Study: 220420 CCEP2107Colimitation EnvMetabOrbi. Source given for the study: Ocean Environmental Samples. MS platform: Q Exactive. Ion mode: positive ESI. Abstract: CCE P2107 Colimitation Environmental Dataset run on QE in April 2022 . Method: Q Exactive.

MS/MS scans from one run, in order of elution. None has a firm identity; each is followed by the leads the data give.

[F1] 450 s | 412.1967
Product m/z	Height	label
229.123	46	C15H17O2+
234.149	48	C14H20NO2+
257.117	60
257.154	38	C17H21O2+
270.126	45	C17H18O3+•
270.170	56	C14H24NO4+
271.133	46	C17H19O3+
275.128	38	C16H19O4+
285.112	48	C17H17O4+
285.148	34	C18H21O3+
289.144	42	C17H21O4+
299.128	41	C18H19O4+
299.164	46	C19H23O3+
303.123	55	C17H19O5+
317.139	96	C18H21O5+
331.154	45	C19H23O5+
335.149	67	C18H23O6+
345.133	64	C19H21O6+
345.170	64
349.165	57	C19H25O6+
349.203	34
359.186	44
363.144	92	C19H23O7+
363.182	40
377.158	100
377.197	76
395.166	86
395.208	42
Assignment: The ion is C20H30NO8+. (p = 1.00)

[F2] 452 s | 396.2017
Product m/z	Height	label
145.101	17	C11H13+
171.117	19	C13H15+
227.108	17
229.144	39	C12H21O4+
241.123	26
245.117	18	C15H17O3+
255.138	27	C17H19O2+
259.134	21	C16H19O3+
269.119	17
273.149	25	C17H21O3+
283.133	24	C18H19O3+
287.128	21	C17H19O4+
287.164	19	C18H23O3+
301.144	46	C18H21O4+
304.119	21
315.159	31	C19H23O4+
319.154	31	C18H23O5+
329.138	34	C19H21O5+
332.113	29
333.170	43	C19H25O5+
336.145	27	C17H22NO6+
343.153	23
343.191	28
347.149	47	C19H23O6+
361.165	76	C20H25O6+
361.202	32
364.139	100
379.175	76	C20H27O7+
Assignment: The ion is C20H30NO7+. (p = 1.00)

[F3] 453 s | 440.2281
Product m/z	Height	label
119.086	33	C9H11+
241.123	33	C16H17O2+
243.139	33	C16H19O2+
267.138	36
285.112	33
285.149	40
299.128	34
299.165	53	C19H23O3+
313.144	49	C19H21O4+
327.159	66	C20H23O4+
331.117	33
331.154	47	C19H23O5+
345.134	37	C19H21O6+
345.170	86	C20H25O5+
355.154	35	C21H23O5+
359.149	37	C20H23O6+
359.187	50	C21H27O5+
363.143	44
363.182	33
373.165	85	C21H25O6+
377.197	44	C21H29O6+
387.181	38	C22H27O6+
391.137	45
391.180	85
405.151	43
405.194	100
423.161	39
423.209	56
Assignment: The ion is C22H34NO8+. (p = 1.00)

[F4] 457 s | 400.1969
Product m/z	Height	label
99.044	21	C5H7O2+
127.039	15	C6H7O3+
133.101	12	C10H13+
175.112	15	C12H15O+
207.138	20	C13H19O2+
213.092	10	C14H13O2+
231.102	12
237.129	10
245.117	15
255.138	27	C17H19O2+
259.133	11	C16H19O3+
273.112	16	C16H17O4+
273.149	16	C17H21O3+
283.133	15	C18H19O3+
287.128	12	C17H19O4+
287.164	14	C18H23O3+
291.123	12	C16H19O5+
301.144	19	C18H21O4+
305.139	21	C17H21O5+
319.154	20	C18H23O5+
333.133	18	C18H21O6+
333.170	12
337.164	11	C18H25O6+
351.143	22
351.181	100
365.159	19	C19H25O7+
369.192	21
383.210	29
Assignment: Ion C19H30NO8+, likely [M+NH4]+ of C19H26O8; structure open. (p = 0.99)

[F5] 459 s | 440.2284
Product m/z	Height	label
95.086	35	C7H11+
107.086	43	C8H11+
109.065	37	C7H9O+
133.102	36	C10H13+
137.096	35	C9H13O+
177.091	36	C11H13O2+
229.122	39	C15H17O2+
267.138	35
271.133	34
285.149	51
295.133	36	C19H19O3+
299.164	47	C19H23O3+
313.143	43	C19H21O4+
327.159	65	C20H23O4+
331.154	41	C19H23O5+
345.133	40	C19H21O6+
345.170	78	C20H25O5+
355.154	45	C21H23O5+
359.186	41	C21H27O5+
363.183	46
373.165	75	C21H25O6+
377.201	48
387.179	48
391.130	54
391.180	92
405.151	38
405.193	100
423.208	59
Assignment: The ion is C22H34NO8+. (p = 1.00)

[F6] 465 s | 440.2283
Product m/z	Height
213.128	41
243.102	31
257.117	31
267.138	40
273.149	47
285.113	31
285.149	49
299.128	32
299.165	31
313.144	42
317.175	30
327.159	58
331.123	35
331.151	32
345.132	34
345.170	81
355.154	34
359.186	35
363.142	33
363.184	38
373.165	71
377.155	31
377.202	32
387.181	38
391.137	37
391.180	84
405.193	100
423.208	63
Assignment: Ion C22H34NO8+, likely [M+NH4]+ of C22H30O8; structure open.

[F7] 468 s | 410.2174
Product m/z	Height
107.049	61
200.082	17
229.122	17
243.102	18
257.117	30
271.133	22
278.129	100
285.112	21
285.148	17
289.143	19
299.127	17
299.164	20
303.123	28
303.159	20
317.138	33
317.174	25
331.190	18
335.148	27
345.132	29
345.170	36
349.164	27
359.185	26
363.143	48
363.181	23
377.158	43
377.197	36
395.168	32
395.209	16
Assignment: Best ion formula, uncertain: C21H32NO7+. A better scan would help confirm this.

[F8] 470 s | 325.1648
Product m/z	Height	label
81.070	4	C6H9+
83.049	16	C5H7O+
97.065	21	C6H9O+
109.065	5	C7H9O+
125.060	8	C7H9O2+
129.091	5	C7H13O2+
137.060	25	C8H9O2+
155.070	4	C8H11O3+
159.117	7	C12H15+
169.101	6	C13H13+
173.096	9	C12H13O+
177.128	5	C12H17O+
187.112	17	C13H15O+
191.107	12	C12H15O2+
197.081	7	C10H13O4+
205.122	51	C13H17O2+
215.107	25	C14H15O2+
229.123	4	C15H17O2+
233.117	100	C14H17O3+
247.133	13	C15H19O3+
251.127	6	C14H19O4+
261.113	9	C15H17O4+
265.144	93	C15H21O4+
275.128	9	C16H19O4+
293.138	24	C16H21O5+
311.149	5	C16H23O6+
325.165	64	precursor
Assignment: Ion C17H25O6+, likely [M+H]+ of C17H24O6; structure open. (p = 0.87)

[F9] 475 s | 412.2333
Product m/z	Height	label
215.107	42	C14H15O2+
229.123	44
243.139	38
257.117	44
257.154	33
285.112	45
285.149	48	C18H21O3+
289.144	37
299.128	33	C18H19O4+
299.164	43	C19H23O3+
303.123	52
303.159	38	C18H23O4+
317.138	63	C18H21O5+
317.175	56	C19H25O4+
331.154	35	C19H23O5+
331.191	39	C20H27O4+
335.149	52	C18H23O6+
335.186	38	C19H27O5+
345.133	55
345.170	63	C20H25O5+
349.165	43	C19H25O6+
359.185	48	C21H27O5+
363.144	100
363.182	68	C20H27O6+
377.159	67
377.197	89	C21H29O6+
395.167	53
395.208	33	C21H31O7+
Assignment: Ion C21H34NO7+, likely [M+NH4]+ of C21H30O7; structure open. (p = 0.97)

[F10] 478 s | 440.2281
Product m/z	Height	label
107.085	30	C8H11+
119.085	32	C9H11+
145.102	29	C11H13+
159.081	30	C11H11O+
229.123	32	C15H17O2+
253.123	30
267.138	44
271.133	36
285.149	43
299.128	33
299.164	37	C19H23O3+
303.159	34	C18H23O4+
313.144	51	C19H21O4+
317.176	34	C19H25O4+
327.159	57	C20H23O4+
331.154	40	C19H23O5+
345.132	35
345.170	79	C20H25O5+
359.150	31	C20H23O6+
359.186	45	C21H27O5+
363.182	31
373.165	63	C21H25O6+
377.199	52
387.178	34
391.178	100
405.192	95	C22H29O7+
423.161	33
423.208	52
Assignment: Ion C22H34NO8+, likely [M+NH4]+ of C22H30O8; structure open. (p = 0.96)

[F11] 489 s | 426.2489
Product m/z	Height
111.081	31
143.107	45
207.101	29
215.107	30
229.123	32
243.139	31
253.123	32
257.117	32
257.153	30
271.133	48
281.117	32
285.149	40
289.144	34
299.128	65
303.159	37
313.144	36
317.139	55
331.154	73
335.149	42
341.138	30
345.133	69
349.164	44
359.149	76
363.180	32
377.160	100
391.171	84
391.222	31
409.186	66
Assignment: Ion C22H36NO7+, likely [M+NH4]+ of C22H32O7; structure open. Some main peaks are unassigned, so the spectrum may be mixed.

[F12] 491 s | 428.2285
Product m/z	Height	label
107.086	33	C8H11+
109.065	36	C7H9O+
203.107	32	C13H15O2+
213.128	34	C15H17O+
227.144	32	C16H19O+
241.123	46
255.139	48
259.134	41
269.118	33
273.149	60
283.133	42	C18H19O3+
287.133	40
287.164	39	C18H23O3+
301.144	75	C18H21O4+
315.159	72	C19H23O4+
319.155	34	C18H23O5+
329.138	59	C19H21O5+
333.170	92	C19H25O5+
343.155	41	C20H23O5+
347.149	48	C19H23O6+
347.181	38
351.181	38	C19H27O6+
361.165	84	C20H25O6+
365.197	41	C20H29O6+
379.137	42
379.178	100
393.190	66	C21H29O7+
411.210	37
Assignment: Ion C21H34NO8+, likely [M+NH4]+ of C21H30O8; structure open. (p = 0.95)

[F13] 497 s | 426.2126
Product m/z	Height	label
99.044	45	C5H7O2+
109.065	24	C7H9O+
149.096	28	C10H13O+
151.076	30	C9H11O2+
159.080	29	C11H11O+
169.086	49	C9H13O3+
195.102	34	C11H15O3+
213.110	34
217.122	33	C14H17O2+
233.118	24	C14H17O3+
243.139	26	C16H19O2+
257.118	31
271.133	41
285.149	31	C18H21O3+
299.128	36	C18H19O4+
303.159	30	C18H23O4+
313.144	31	C19H21O4+
317.139	38	C18H21O5+
331.154	46	C19H23O5+
349.164	26	C19H25O6+
359.149	39	C20H23O6+
359.185	35
363.180	27	C20H27O6+
373.202	58
377.160	69	C20H25O7+
391.173	31
391.216	100
409.186	30	C21H29O8+
Assignment: Ion C21H32NO8+, likely [M+NH4]+ of C21H28O8; structure open. A better scan would help confirm this. (p = 0.80)

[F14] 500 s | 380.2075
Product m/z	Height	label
83.049	21	C5H7O+
107.086	19	C8H11+
135.080	16	C9H11O+
159.117	15	C12H15+
161.096	23	C11H13O+
187.112	15	C13H15O+
203.107	53	C13H15O2+
205.122	29	C13H17O2+
233.118	21	C14H17O3+
239.144	16	C17H19O+
241.159	20	C17H21O+
243.138	18	C16H19O2+
243.175	16	C17H23O+
257.154	24	C17H21O2+
261.185	17	C17H25O2+
267.139	17	C18H19O2+
271.169	38	C18H23O2+
285.149	34	C18H21O3+
289.180	20	C18H25O3+
299.163	25
303.159	24	C18H23O4+
313.144	24	C19H21O4+
317.175	34	C19H25O4+
327.157	32
331.154	34	C19H23O5+
345.168	100
345.207	18
363.180	70	C20H27O6+
Assignment: Ion C20H30NO6+, likely [M+NH4]+ of C20H26O6; structure open. (p = 0.94)

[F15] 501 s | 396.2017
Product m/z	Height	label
81.070	32	C6H9+
119.086	36	C9H11+
199.112	33	C14H15O+
241.123	37
245.118	31	C15H17O3+
255.138	35	C17H19O2+
259.134	36	C16H19O3+
269.118	38	C17H17O3+
273.149	42	C17H21O3+
283.133	34	C18H19O3+
283.170	53	C19H23O2+
287.128	44	C17H19O4+
301.144	69	C18H21O4+
301.180	42	C19H25O3+
315.159	31	C19H23O4+
315.196	45
319.154	54	C18H23O5+
329.138	57	C19H21O5+
329.175	51
333.169	54	C19H25O5+
333.207	34
343.191	40
347.149	87	C19H23O6+
347.186	50
361.163	71
361.202	78
379.173	100
379.218	46
Assignment: Ion C20H30NO7+, likely [M+NH4]+ of C20H26O7; structure open. A better scan would help confirm this. (p = 0.93)

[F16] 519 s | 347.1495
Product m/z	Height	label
81.034	5	C5H5O+
87.044	6	C4H7O2+
115.039	21	C5H7O3+
135.080	5	C9H11O+
157.101	5	C12H13+
171.081	7	C12H11O+
181.086	8	C10H13O3+
185.096	15	C13H13O+
195.081	6	C14H11O+
199.075	7	C13H11O2+
199.112	7	C14H15O+
209.097	9	C15H13O+
213.091	30	C14H13O2+
227.107	18	C15H15O2+
231.102	5	C14H15O3+
241.086	17	C15H13O3+
245.118	9	C15H17O3+
255.102	19	C16H15O3+
259.134	6	C16H19O3+
269.119	6
273.112	35	C16H17O4+
283.097	5	C17H15O4+
287.128	100	C17H19O4+
287.162	5
315.123	18	C18H19O5+
315.159	5
329.175	7
347.148	25	precursor
Assignment: Best ion formula, uncertain: C19H23O6+. (p = 0.75)

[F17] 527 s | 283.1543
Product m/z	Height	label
85.029	6	C4H5O2+
105.070	5	C8H9+
107.085	6	C8H11+
117.070	7	C9H9+
121.101	5	C9H13+
129.070	7	C10H9+
131.086	26	C10H11+
135.081	8	C9H11O+
141.070	6	C11H9+
145.065	5	C10H9O+
145.101	14	C11H13+
149.096	7	C10H13O+
155.086	28	C12H11+
159.081	41
163.113	6	C11H15O+
165.128	6	C11H17O+
173.096	66	C12H13O+
177.091	9	C11H13O2+
183.080	8	C13H11O+
191.107	21	C12H15O2+
201.091	100	C13H13O2+
205.122	10	C13H17O2+
209.080	5	C11H13O4+
219.102	28	C13H15O3+
223.133	6	C13H19O3+
233.117	35	C14H17O3+
237.111	6
251.128	13	C14H19O4+
Assignment: Ion C15H23O5+, likely [M+H]+ of C15H22O5; structure open. (p = 0.89)

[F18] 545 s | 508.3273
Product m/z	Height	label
93.070	5	C7H9+
95.086	5	C7H11+
104.107	100	C5H14NO+
105.070	4	C8H9+
107.086	5	C8H11+
109.101	7	C8H13+
121.101	5	C9H13+
123.081	5	C8H11O+
127.076	4	C7H11O2+
132.102	27	C6H14NO2+
133.101	4	C10H13+
508.329	75	precursor
Assignment: Best ion formula, uncertain: C28H46NO7+. A better scan would help confirm this. (p = 0.90)

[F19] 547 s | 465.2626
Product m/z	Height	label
81.070	12	C6H9+
83.086	16	C6H11+
93.070	11	C7H9+
95.049	7	C6H7O+
95.086	12	C7H11+
97.065	9	C6H9O+
97.101	13	C7H13+
98.984	21	H4O4P+
105.070	6	C8H9+
107.085	12	C8H11+
109.065	7	C7H9O+
109.101	8	C8H13+
111.081	6	C7H11O+
119.086	7	C9H11+
121.101	14	C9H13+
129.054	7	C6H9O3+
135.081	10	C9H11O+
135.117	7	C10H15+
137.000	7	C3H6O4P+
145.101	6	C11H13+
147.118	6	C11H15+
155.011	56	C3H8O5P+
159.117	8	C12H15+
161.096	7	C11H13O+
237.222	6	C16H29O+
311.258	100	C19H35O3+
433.269	10
447.250	19	C22H40O7P+
Assignment: Best ion formula, uncertain: C22H42O8P+. (p = 0.81)
